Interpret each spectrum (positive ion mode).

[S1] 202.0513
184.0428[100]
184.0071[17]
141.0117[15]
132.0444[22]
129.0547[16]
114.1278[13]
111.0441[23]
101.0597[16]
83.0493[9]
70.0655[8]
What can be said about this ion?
Fragment formulas: 184.0428 C8H10NO2S+, 132.0444 C8H6NO+, 129.0547 C6H9O3+, 111.0441 C6H7O2+. Best ion formula, uncertain: C8H12NO3S+. RT = 1.1 min

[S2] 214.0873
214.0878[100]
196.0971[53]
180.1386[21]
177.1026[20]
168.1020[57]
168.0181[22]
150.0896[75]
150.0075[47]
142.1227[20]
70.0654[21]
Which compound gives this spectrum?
Best ion formula, uncertain: C8H17NNaO2S+. This ion alone may not settle the call. RT = 1.1 min

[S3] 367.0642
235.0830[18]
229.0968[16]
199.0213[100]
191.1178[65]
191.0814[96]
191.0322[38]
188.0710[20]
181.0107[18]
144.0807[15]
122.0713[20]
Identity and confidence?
Neutral losses: C6H8O6 to 191.0322. Composition C14H16NaO10+; not identified further. A better scan would help confirm this. RT = 1.1 min

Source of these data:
Sample origin: Homo sapiens
MS platform: Q Exactive
Study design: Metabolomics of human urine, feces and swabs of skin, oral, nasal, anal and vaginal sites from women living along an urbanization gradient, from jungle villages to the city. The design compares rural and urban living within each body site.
Material: urine
Extract: methanol
Method: C18 positive ESI, Q Exactive
Clinical group: healthy
Data set: Amerindians UrbanizationGradient
Repository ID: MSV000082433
